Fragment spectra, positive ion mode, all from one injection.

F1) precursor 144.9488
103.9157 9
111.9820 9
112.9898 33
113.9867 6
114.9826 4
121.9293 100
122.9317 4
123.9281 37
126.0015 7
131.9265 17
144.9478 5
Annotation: Reads as inorganic or metal-containing ion. Eluted at 297 s.

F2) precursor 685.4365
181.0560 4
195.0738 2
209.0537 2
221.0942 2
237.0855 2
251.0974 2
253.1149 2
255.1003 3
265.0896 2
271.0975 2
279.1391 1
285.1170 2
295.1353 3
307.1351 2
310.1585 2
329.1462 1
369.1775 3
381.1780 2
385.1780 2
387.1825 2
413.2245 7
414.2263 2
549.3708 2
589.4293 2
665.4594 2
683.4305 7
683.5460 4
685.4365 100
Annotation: Best ion formula, uncertain: C42H63NaO4P+. This ion alone may not settle the call. Eluted at 375 s.

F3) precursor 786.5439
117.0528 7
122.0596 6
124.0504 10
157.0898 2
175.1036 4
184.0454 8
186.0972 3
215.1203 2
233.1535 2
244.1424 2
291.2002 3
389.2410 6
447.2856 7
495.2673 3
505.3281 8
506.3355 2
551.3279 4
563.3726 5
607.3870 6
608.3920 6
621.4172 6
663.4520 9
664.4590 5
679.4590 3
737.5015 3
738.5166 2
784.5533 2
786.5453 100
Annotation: Low-mass fragments fit 124.0504 C5H6N3O+, 122.0596 C7H8NO+. Eluted at 286 s.

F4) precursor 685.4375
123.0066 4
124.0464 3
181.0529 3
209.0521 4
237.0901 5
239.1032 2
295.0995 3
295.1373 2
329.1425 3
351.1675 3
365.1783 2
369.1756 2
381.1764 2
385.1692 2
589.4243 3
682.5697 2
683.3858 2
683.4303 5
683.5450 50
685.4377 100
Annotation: Ion formula C42H63NaO4P+; adduct and structure open. This ion alone may not settle the call. Eluted at 372 s.

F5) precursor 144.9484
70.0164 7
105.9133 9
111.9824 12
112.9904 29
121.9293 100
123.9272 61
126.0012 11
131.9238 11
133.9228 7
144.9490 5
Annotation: Reads as inorganic or metal-containing ion. Eluted at 304 s.

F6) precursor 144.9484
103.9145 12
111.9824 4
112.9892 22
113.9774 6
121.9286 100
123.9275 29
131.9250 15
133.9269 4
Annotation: Reads as inorganic or metal-containing ion. Eluted at 312 s.

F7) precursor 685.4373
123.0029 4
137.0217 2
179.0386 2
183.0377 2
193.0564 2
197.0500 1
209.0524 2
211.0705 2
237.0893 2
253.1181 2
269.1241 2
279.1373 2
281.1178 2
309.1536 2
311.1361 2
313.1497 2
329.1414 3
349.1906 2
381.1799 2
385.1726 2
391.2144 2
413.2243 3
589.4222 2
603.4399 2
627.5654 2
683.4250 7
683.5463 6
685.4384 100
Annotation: Ion formula C42H63NaO4P+; adduct and structure open. This ion alone may not settle the call. Eluted at 373 s.

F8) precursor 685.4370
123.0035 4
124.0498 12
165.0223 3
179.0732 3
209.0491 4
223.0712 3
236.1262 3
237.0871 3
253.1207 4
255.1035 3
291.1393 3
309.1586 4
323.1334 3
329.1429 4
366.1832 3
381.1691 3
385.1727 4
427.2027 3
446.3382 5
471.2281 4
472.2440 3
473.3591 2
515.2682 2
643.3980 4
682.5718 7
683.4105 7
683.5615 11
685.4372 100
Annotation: Best ion formula, uncertain: C42H63NaO4P+. This ion alone may not settle the call. Eluted at 353 s.

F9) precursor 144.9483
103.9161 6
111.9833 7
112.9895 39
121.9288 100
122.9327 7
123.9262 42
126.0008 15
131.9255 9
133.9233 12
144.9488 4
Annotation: Reads as inorganic or metal-containing ion. Eluted at 330 s.

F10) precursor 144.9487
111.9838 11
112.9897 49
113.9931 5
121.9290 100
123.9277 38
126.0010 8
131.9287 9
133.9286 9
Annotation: Reads as inorganic or metal-containing ion. Eluted at 295 s.

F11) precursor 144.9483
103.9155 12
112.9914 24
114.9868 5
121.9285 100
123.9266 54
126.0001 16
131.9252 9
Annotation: Reads as inorganic or metal-containing ion. Eluted at 334 s.

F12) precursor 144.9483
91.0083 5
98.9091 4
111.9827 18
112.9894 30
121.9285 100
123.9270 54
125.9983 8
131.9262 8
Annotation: Reads as inorganic or metal-containing ion. Eluted at 337 s.

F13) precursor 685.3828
122.0605 4
124.0493 5
385.1712 5 C15H29O11+
605.4235 100 C30H62NaO10+ (SO3 lost)
606.4269 39
607.4297 6
682.5614 6
683.5623 6
Annotation: Likely formula C30H62O13S ([M+Na]+, ion C30H62NaO13S+). Eluted at 331 s.
Chance of each structure for C30H62O13S [M+Na]+: CCCCCCCCCCCCOCCOCCOCCOCCOCCOCCOCCOCCOCCOS(=O)(=O)O: 0.48; not listed: 0.52

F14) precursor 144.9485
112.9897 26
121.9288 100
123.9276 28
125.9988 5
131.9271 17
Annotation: Reads as inorganic or metal-containing ion. Eluted at 285 s.

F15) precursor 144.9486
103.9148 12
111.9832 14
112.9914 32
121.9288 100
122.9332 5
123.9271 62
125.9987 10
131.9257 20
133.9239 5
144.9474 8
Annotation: Reads as inorganic or metal-containing ion. Eluted at 332 s.

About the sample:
Source: Pseudo-nitzschia multistriata
Acquired on: impact HD
This injection: material: culture supernatant (exometabolome); extract: methanol; C18 solid phase extraction
Title: Pseudo-nitzschia multistriata
Keywords: Pseudo-nitzschia, Natural Products, Endometabolome, Exometabolome
